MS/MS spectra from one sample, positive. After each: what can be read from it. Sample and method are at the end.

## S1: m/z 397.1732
strong (>30%): 190.086 [C11H12NO2+] 351.169 [C21H23N2O3+ (CH2O2 lost)]
medium (5-30%): 115.957 118.065 [C8H8N+] 133.971 144.085 146.098 162.093 164.069 [C9H10NO2+] 191.090 266.104 337.207 352.175 353.180 397.173 [C22H25N2O5+ (precursor)]
weak (<5%): 123.083 132.084 134.099 172.048 182.054 188.072 235.105 241.090 247.929 248.099 311.943 319.188 351.110
Identity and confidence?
[M+H]+ of C22H24N2O5; a weak lead is Benazeprilat, O=C(O)CN1C(=O)C(NC(CCc2ccccc2)C(=O)O)CCc2ccccc21 or something close to it. This scan alone may not settle the call. Retention time: 136 s.
Possible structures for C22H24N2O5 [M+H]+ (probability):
Benazeprilat, O=C(O)CN1C(=O)C(NC(CCc2ccccc2)C(=O)O)CCc2ccccc21: 0.52
other: 0.48

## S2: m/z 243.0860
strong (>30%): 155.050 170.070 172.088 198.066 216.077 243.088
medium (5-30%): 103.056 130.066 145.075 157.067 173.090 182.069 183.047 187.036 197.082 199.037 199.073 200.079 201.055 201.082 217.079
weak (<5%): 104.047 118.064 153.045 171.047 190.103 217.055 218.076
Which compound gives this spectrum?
By mass alone: 170.070 C10H8N3+, 145.075 C9H9N2+. No formula scored well. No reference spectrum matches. Retention time: 145 s.

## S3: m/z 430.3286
strong (>30%): 430.330 [C27H44NO3+ (precursor)]
medium (5-30%): 100.076 [C5H10NO+] 128.071 [C6H10NO2+] 156.103 161.131 [C12H17+] 273.218
weak (<5%): 84.048 110.060 [C6H8NO+] 123.121 137.058 [C8H9O2+] 147.113 154.124 159.115 162.116 175.035 175.086 189.163 [C14H21+] 238.066 243.166 255.211 256.213 283.243 301.258 315.046 412.323 413.316 428.167 428.243
Annotation?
Tentative composition C27H44NO3+. This scan alone may not settle the call. Retention time: 206 s.

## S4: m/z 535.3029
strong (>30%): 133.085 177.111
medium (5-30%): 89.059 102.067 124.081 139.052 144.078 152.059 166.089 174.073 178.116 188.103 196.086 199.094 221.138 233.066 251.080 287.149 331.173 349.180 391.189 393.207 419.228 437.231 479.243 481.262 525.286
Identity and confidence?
By mass alone: 133.085 C6H13O3+, 89.059 C4H9O2+. No formula scored well. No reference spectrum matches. Retention time: 220 s.

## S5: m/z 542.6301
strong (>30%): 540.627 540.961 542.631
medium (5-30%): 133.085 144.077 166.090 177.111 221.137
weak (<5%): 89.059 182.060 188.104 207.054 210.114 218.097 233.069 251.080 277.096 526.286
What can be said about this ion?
By mass alone: 133.085 C6H13O3+, 89.059 C4H9O2+. No formula scored well. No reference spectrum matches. Retention time: 220 s.

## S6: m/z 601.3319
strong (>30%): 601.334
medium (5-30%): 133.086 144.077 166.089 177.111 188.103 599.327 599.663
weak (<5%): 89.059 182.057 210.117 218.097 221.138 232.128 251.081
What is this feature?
Tentative composition C33H46N4NaO5+. Another ion of the same compound would help confirm this. Retention time: 228 s.

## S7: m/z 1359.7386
strong (>30%): 203.178 [C15H23+] 391.301 437.305 [C29H41O3+] 438.309 453.302 [C22H45O9+] 455.315 [C29H43O4+] 481.294 [C30H41O5+]
medium (5-30%): 155.070 [C8H11O3+] 173.130 187.148 [C14H19+] 191.181 201.165 235.130 259.174 409.309 [C28H41O2+] 419.293 [C29H39O2+] 435.288 [C29H39O3+] 439.319 [C29H43O3+] 454.303 456.318 457.321 465.300 469.292 [C29H41O5+] 471.304 [C36H39+] 483.316 [C23H47O10+] 499.303 [C30H43O6+] 501.317 [C30H45O6+] 953.623 [C45H93O20+]
What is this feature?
[M+H]+ of C72H110O24; probably Coreanoside F1, CC1CCC2(C(=O)OC3OC(CO)C(O)C(O)C3O)CCC3(C)C(=CCC4C5(C)CC(O)C(O)C(C)(C(=O)OC6C(O)CC7(C)C(CCC8(C)C7CC=C7C9C(C(=O)OC%10OC(CO)C(O)C(O)C%10O)(CCC(C)C9(C)O)CCC78C)C6(CO)C(=O)O)C5CCC43C)C2C1(C)O or a near isomer. Retention time: 255 s.
Possible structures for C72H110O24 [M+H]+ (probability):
Coreanoside F1, CC1CCC2(C(=O)OC3OC(CO)C(O)C(O)C3O)CCC3(C)C(=CCC4C5(C)CC(O)C(O)C(C)(C(=O)OC6C(O)CC7(C)C(CCC8(C)C7CC=C7C9C(C(=O)OC%10OC(CO)C(O)C(O)C%10O)(CCC(C)C9(C)O)CCC78C)C6(CO)C(=O)O)C5CCC43C)C2C1(C)O: 0.26
CC1(C)CCC2(C(=O)OC3OC(CO)C(O)C(O)C3O)CCC3(C)C(=CCC4C5(C)CC(O)C(O)C(C)(C(=O)OC6C(O)CC7(C)C(CCC8(C)C7CC=C7C9C(O)C(C)(C)CCC9(C(=O)OC9OC(CO)C(O)C(O)C9O)CCC78C)C6(CO)C(=O)O)C5CCC43C)C2C1O: 0.07
other: 0.67

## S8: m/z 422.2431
strong (>30%): 130.065 [C9H8N+] 295.144 [C18H19N2O2+]
medium (5-30%): 131.067 160.071 [C5H10N3O3+] 166.085 [C9H12NO2+] 168.104 180.099 185.107 [C12H13N2+] 199.121 227.155 235.119 255.149 [C16H19N2O+] 296.147 297.157 298.162 339.222
weak (<5%): 91.056 124.077 159.103 180.066 195.105 225.127 [C16H17O+] 240.070 250.113 269.072 295.094 319.190 347.155
What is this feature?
C25H32N3O3+; most likely C25H31N3O3 as [M+H]+. No structure assigned. This scan alone may not settle the call. Retention time: 296 s.

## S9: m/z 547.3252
strong (>30%): 255.149 [C16H19N2O+] 422.243
medium (5-30%): 256.152 423.247 547.328 [C32H43N4O4+ (precursor)]
weak (<5%): 271.144 362.222 424.248
What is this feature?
C32H43N4O4+; most likely C32H42N4O4 as [M+H]+. No structure assigned. Class: Tetrapyrroles and derivatives. Retention time: 297 s.

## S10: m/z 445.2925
strong (>30%): 227.141 [C16H19O+] 331.224 [C21H31O3+] 409.273 [C27H37O3+ (2 H2O lost)] 427.282 [C27H39O4+ (H2O lost)]
medium (5-30%): 109.064 [C7H9O+] 125.095 [C8H13O+] 135.079 145.102 161.096 [C11H13O+] 163.110 [C11H15O+] 165.127 [C11H17O+] 173.096 [C12H13O+] 181.121 [C11H17O2+] 183.115 183.139 185.132 [C14H17+] 189.127 [C13H17O+] 197.130 209.134 245.152 [C16H21O2+] 265.155 283.168 [C19H23O2+] 301.179 [C19H25O3+] 311.199 [C21H27O2+] 313.215 [C21H29O2+] 391.262 [C27H35O2+ (3 H2O lost)] 428.285 445.292 [C27H41O5+ (precursor)]
What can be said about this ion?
C27H41O5+; most likely C27H40O5 as [M+H]+. No structure assigned. Retention time: 371 s.

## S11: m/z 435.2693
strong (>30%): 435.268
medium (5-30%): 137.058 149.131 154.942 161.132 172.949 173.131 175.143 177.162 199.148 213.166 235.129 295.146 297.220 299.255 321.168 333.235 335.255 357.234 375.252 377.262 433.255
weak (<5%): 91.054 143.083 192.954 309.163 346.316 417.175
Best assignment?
By mass alone: 161.132 C12H17+, 91.054 C7H7+. No formula scored well. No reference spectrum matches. Retention time: 389 s.

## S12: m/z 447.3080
strong (>30%): 147.116 [C11H15+] 173.131 [C13H17+] 185.132 [C14H17+] 187.150 297.220 [C21H29O+] 315.231 [C21H31O2+] 411.290 429.297 [C27H41O4+ (H2O lost)] 447.309 [C27H43O5+ (precursor)]
medium (5-30%): 107.085 [C8H11+] 109.101 [C8H13+] 119.083 131.085 [C10H11+] 133.100 [C10H13+] 135.116 [C10H15+] 145.101 [C11H13+] 149.130 159.115 [C12H15+] 161.131 [C12H17+] 175.112 195.116 [C15H15+] 199.146 225.163 [C17H21+] 279.207 316.232 333.246 393.276 [C27H37O2+ (3 H2O lost)] 430.304 [C27H42O4+•]
What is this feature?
C27H43O5+; most likely C27H42O5 as [M+H]+. No structure assigned. Class: Prenol lipids. Retention time: 393 s.
Possible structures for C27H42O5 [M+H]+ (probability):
CC1CCC2(OC1)OC1CC3C4CCC5CC(O)C(O)CC5(C)C4CC(=O)C3(C)C1C2C: 0.25
CC1CCC2(OC1)OC1CC3C4CCC5CC(O)CCC5(C)C4CC(=O)C3(C)C1(O)C2C: 0.12
CC1CCC2(OC1)OC1(O)CC3C4CCC5CC(O)CCC5(C)C4CC(=O)C3(C)C1C2C: 0.04
other: 0.59

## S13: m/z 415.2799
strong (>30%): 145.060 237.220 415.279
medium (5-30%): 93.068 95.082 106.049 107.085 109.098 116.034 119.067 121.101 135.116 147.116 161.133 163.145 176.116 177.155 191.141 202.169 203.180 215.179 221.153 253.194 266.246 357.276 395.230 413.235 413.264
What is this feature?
Tentative composition C24H40NaO4+. Retention time: 409 s.

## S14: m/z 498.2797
strong (>30%): 313.274 [C19H37O3+] 314.275
medium (5-30%): 98.985 135.117 [C10H15+] 144.082 155.011 [C3H8O5P+] 161.093 161.130 173.032 173.128 179.071 184.072 [C5H15NO4P+] 255.148 257.245 280.253 326.269 [C19H36NO3+] 337.269 365.329 393.238 [C19H38O6P+] 495.227
weak (<5%): 109.093 155.141 237.218 309.165 496.317 496.398
What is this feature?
Probably LPS 16:0, C22H44NO9P, as [M+H]+. Retention time: 420 s.

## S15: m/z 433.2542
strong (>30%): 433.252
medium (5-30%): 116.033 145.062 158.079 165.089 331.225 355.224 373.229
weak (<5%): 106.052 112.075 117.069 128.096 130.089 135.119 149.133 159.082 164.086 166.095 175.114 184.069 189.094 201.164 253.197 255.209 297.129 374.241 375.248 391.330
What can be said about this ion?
Tentative composition C23H38NaO6+. This scan alone may not settle the call. Retention time: 446 s.

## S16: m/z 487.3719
strong (>30%): 487.372 [C29H52NaO4+ (precursor)]
medium (5-30%): 313.271 [C19H37O3+] 314.272
weak (<5%): 95.085 [C7H11+] 98.984 109.099 135.119 147.115 153.041 155.008 159.110 165.090 [C10H13O2+] 185.023 189.128 192.959 196.061 197.083 209.075 214.088 277.109 335.181 337.100 352.187 352.225 420.199 452.280 484.347 485.316
Identity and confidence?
C29H52NaO4+; most likely C29H52O4 as [M+Na]+. No structure assigned. Another ion of the same compound would help confirm this. Retention time: 457 s.

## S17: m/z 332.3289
strong (>30%): 91.053 240.267 [C16H34N+ (C7H8 lost)] 332.328 [C23H42N+ (precursor)]
medium (5-30%): 92.057 241.271
weak (<5%): 242.273
Best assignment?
[M]+ of C23H42N; a weak lead is dodecyl-[(4-ethylphenyl)methyl]-dimethylazanium, CCCCCCCCCCCC[N+](C)(C)Cc1ccc(CC)cc1 or something close to it. This scan alone may not settle the call. Retention time: 480 s.
Possible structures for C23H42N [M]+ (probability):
dodecyl-[(4-ethylphenyl)methyl]-dimethylazanium, CCCCCCCCCCCC[N+](C)(C)Cc1ccc(CC)cc1: 0.54
other: 0.46

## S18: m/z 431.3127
strong (>30%): 147.117 [C11H15+] 157.098 159.116 [C12H15+] 251.178 253.193 [C19H25+] 255.208 269.189 [C19H25O+] 271.205 [C19H27O+] 273.220 [C19H29O+] 287.198
medium (5-30%): 121.100 [C9H13+] 133.101 [C10H13+] 139.072 145.101 [C11H13+] 161.130 171.116 [C13H15+] 173.133 175.112 [C12H15O+] 185.129 187.146 199.145 201.164 [C15H21+] 225.160 236.151 241.192 289.211 413.304 [C27H41O3+ (H2O lost)] 429.319
Best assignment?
C27H43O4+; most likely C27H42O4 as [M+H]+. No structure assigned. Retention time: 505 s.

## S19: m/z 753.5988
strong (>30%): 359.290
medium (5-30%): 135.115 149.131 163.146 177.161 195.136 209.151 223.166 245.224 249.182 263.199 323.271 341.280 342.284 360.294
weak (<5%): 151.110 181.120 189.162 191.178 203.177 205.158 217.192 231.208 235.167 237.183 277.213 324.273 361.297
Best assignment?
Tentative composition C48H81O6+. Another ion of the same compound would help confirm this. Some main peaks are unassigned, so the spectrum may be mixed. Retention time: 530 s.

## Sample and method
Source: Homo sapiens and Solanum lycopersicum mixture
MS platform: maXis
This injection: material: mixture of human serum (NIST SRM 1950), human fecal extracts and tomato seedling extract; serum percent: 0; extract: 70/30 methanol/water, SPE Oasis HLB
Project: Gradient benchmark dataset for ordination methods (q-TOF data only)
Tags: Non targeted LC-MS/MS, metabolomics, Benchmarking dataset, Gradient benchmarking dataset, Pyramid benchmarking dataset
